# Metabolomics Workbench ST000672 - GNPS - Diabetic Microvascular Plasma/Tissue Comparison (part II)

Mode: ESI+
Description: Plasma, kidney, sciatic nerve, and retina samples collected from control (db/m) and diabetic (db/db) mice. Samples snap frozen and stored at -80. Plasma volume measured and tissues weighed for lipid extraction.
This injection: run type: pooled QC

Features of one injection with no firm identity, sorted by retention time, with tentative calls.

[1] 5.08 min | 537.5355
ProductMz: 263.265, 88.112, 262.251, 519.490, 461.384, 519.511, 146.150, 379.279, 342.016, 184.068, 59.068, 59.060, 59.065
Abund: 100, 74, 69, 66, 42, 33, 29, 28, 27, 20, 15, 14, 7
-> By mass alone: 88.112 C5H14N+, 59.060 C2H7N2+.

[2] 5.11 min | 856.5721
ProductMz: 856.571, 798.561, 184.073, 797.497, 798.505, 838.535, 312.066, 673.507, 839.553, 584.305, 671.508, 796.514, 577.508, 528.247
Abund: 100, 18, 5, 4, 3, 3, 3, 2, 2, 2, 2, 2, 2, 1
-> Best ion formula, uncertain: C44H83NNaO13+. Another ion of the same compound would help confirm this.

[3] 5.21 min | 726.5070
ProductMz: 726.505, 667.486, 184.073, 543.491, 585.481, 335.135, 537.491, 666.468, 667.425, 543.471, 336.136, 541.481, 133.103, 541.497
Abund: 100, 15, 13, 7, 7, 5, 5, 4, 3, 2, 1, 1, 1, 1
label: precursor, -, C5H15NO4P+, C33H68O3P+, -, -, -, -, -, -, C17H23NO4P+, C33H65O5+, -, -
-> The ion is C40H73NO8P+. (p = 1.00)

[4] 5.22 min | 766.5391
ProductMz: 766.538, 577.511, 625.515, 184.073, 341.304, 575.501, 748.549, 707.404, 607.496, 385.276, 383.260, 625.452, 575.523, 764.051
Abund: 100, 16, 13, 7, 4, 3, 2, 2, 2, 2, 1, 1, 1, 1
label: precursor, -, -, C5H15NO4P+, C21H41O3+, C37H67O4+, -, -, -, -, -, -, -, -
-> Best ion formula, uncertain: C43H77NO8P+. Class: Glycerophospholipids. (p = 0.80)

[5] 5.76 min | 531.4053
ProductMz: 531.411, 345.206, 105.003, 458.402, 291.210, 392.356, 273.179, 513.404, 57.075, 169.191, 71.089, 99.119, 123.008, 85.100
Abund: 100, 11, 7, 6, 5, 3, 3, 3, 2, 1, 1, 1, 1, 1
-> Best ion formula, uncertain: C30H59O5S+. A better scan would help confirm this.

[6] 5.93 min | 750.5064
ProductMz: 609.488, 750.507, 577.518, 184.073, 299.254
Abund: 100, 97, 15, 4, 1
label: C40H65O4+, precursor, C37H69O4+, -, -
-> Best ion formula, uncertain: C42H73NO8P+. (p = 0.68)

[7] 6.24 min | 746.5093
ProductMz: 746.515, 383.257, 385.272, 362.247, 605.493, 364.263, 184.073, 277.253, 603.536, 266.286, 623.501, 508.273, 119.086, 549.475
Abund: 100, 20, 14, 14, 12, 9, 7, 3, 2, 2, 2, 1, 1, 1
label: precursor, -, -, -, C41H65O3+, -, C5H15NO4P+, C19H33O+, C39H71O4+, -, C41H67O4+, -, C9H11+, -
-> Best ion formula, uncertain: C43H73NO7P+. A better scan would help confirm this. (p = 0.84)

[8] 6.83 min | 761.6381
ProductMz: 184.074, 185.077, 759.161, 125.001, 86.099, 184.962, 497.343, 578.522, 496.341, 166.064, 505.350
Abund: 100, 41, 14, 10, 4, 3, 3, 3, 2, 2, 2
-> Best ion formula, uncertain: C42H87N3O6P+. The selected precursor is its M+1 isotope peak. (p = 0.52)

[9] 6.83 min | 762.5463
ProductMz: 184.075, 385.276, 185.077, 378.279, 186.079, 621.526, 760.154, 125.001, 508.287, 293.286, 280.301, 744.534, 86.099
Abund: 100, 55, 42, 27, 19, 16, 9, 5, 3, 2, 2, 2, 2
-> Best ion formula, uncertain: C44H77NO7P+.

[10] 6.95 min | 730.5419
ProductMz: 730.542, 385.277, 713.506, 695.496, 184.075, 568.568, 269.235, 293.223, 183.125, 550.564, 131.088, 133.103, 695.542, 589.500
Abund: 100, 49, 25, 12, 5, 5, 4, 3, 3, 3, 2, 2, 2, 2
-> No annotation.

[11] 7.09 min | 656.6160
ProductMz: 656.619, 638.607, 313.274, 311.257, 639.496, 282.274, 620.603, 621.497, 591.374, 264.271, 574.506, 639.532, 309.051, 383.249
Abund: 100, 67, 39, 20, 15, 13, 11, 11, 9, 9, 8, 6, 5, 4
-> Formula candidates: C40H82NO5+ (score 0.78, explains 34%). The first would be C40H81NO5 as [M+H]+. Under C40H82NO5+: assigned ions: 638.607 C40H80NO4+, 313.274 C19H37O3+, 311.257 C19H35O3+. Mass differences fit H2O to 638.607.

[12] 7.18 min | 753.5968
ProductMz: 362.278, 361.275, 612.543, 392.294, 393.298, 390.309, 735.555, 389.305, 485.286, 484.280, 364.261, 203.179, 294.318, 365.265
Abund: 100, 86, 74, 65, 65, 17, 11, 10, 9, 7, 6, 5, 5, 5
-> Formula candidates: C43H81N2O8+ (score 0.10, explains 88%).

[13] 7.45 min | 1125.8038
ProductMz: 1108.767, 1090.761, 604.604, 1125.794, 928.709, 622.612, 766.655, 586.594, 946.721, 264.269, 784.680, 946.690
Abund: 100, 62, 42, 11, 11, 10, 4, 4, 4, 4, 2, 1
label: C58H110NO18+ (NH3 lost), C58H108NO17+ (H2O + NH3 lost), -, precursor, C52H98NO12+, C40H80NO3+, C46H88NO7+, -, -, -, -, -
-> Likely formula C58H109NO18 ([M+NH4]+, ion C58H113N2O18+). (p = 0.95).
Ranked candidates for C58H109NO18 [M+NH4]+: CCCCCCCCCCCCCC=CC(O)C(COC1OC(CO)C(OC2OC(CO)C(OC3OC(CO)C(O)C(O)C3O)C(O)C2O)C(O)C1O)NC(=O)CCCCCCCCCCCCCCCCCCCCC 7%; iGb3Cer d18:0/22:1, CCCCCCCCC=CCCCCCCCCCCCC(=O)NC(COC1OC(CO)C(OC2OC(CO)C(O)C(OC3OC(CO)C(O)C(O)C3O)C2O)C(O)C1O)C(O)CCCCCCCCCCCCCCC 6%; CCCCCCCCCCCCCC=CC(O)C(COC1OC(COC2OC(CO)C(OC3OC(CO)C(O)C(O)C3O)C(O)C2O)C(O)C(O)C1O)NC(=O)CCCCCCCCCCCCCCCCCCCCC 3%; something else 84%

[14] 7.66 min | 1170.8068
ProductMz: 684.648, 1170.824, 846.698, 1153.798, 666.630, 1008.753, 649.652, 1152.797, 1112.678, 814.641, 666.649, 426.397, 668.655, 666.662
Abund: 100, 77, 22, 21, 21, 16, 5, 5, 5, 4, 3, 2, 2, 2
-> Mass differences fit C6H10O5 to 1008.753, C12H20O10 to 846.698.

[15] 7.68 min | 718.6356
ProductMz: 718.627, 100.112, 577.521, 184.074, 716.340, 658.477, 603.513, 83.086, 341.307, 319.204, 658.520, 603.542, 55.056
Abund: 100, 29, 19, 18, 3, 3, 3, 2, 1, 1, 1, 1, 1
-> By mass alone: 100.112 C6H14N+, 83.086 C6H11+.

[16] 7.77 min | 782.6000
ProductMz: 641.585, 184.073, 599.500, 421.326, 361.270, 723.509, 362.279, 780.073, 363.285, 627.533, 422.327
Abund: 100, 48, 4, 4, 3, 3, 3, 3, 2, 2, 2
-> Best ion formula, uncertain: C45H83NO7P+. The selected precursor is its M+2 isotope peak. (p = 0.75)

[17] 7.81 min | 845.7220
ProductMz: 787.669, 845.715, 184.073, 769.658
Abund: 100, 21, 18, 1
label: C46H91O9+ (C2H6N2 lost), precursor, C9H12O4+•, -
-> Best ion formula, uncertain: C48H97N2O9+. Another ion of the same compound would help confirm this. (p = 0.56)

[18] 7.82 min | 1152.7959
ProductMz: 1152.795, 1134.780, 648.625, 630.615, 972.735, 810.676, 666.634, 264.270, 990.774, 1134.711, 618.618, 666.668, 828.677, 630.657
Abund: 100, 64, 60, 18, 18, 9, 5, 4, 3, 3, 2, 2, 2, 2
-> Likely formula C60H113NO19 ([M+H]+, ion C60H114NO19+).

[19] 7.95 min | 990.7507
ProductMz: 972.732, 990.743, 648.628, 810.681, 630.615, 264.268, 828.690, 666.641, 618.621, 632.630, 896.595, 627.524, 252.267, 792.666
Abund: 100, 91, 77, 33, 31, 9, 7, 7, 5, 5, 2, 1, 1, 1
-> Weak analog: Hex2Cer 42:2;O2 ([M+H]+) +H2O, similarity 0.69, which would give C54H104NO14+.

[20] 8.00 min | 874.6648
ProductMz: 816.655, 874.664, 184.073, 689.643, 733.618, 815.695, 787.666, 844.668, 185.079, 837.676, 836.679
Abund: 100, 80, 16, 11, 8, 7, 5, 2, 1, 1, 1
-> Best ion formula, uncertain: C52H93NO7P+.

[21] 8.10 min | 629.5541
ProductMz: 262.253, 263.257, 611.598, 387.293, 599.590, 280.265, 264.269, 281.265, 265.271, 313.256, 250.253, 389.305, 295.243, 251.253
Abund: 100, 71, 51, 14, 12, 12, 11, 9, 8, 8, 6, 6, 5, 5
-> Best ion formula, uncertain: C41H73O4+. A better scan would help confirm this.

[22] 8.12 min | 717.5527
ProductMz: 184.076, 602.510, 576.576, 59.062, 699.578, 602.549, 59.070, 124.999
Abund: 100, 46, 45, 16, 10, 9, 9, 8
label: C12H10NO+, -, -, -, -, -, -, C2H6O4P+
-> Best ion formula, uncertain: C39H78N2O7P+. (p = 0.63)

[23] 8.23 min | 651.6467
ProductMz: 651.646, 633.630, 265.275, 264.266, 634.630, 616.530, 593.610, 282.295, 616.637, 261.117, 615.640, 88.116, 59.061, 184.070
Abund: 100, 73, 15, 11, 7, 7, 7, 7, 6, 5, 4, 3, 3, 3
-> Best ion formula, uncertain: C42H84NO3+. The selected precursor is its M+1 isotope peak.

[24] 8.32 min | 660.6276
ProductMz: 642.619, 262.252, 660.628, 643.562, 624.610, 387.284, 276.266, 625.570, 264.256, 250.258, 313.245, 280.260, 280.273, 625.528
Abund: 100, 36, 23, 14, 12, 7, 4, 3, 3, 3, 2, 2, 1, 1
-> Formula candidates: C43H82NO3+ (score 0.94, explains 49%). The first would be C43H81NO3 as [M+H]+. Under C43H82NO3+: main product ions: 642.619 C43H80NO2+, 624.610 C43H78NO+, 262.252 C18H32N+. Mass differences fit H2O to 642.619.

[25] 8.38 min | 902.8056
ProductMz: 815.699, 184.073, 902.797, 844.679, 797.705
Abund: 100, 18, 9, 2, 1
label: C47H96N2O6P+ (C5H13N lost), C5H15NO4P+, precursor, -, -
-> Best ion formula, uncertain: C52H109N3O6P+. A better scan would help confirm this. (p = 0.70)

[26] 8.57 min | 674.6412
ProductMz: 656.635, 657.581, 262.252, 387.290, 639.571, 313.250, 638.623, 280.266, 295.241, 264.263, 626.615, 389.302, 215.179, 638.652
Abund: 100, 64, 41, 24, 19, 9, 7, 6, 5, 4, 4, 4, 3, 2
label: C44H82NO2+ (H2O lost), -, C18H32N+, -, -, -, C44H80NO+ (2 H2O lost), -, C22H31+, -, -, -, -, -
-> A weak lead: Cer 44:3;O2, C44H83NO3, [M+H]+. (p = 0.61)

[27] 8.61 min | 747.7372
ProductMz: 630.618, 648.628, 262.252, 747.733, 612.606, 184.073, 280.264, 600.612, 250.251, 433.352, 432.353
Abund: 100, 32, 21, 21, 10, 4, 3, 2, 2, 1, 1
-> Formula candidates: C48H95N2O3+ (score 0.15, explains 69%).

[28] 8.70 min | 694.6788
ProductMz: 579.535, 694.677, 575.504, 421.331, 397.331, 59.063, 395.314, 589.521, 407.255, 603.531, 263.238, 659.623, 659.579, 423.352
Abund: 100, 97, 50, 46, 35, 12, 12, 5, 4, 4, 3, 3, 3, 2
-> Reads as inorganic or metal-containing ion. A better scan would help confirm this. (p = 0.78)

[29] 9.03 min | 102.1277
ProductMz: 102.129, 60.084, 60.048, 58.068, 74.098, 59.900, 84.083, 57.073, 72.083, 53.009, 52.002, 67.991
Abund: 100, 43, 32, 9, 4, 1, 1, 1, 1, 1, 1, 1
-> Best ion formula, uncertain: C6H16N+.
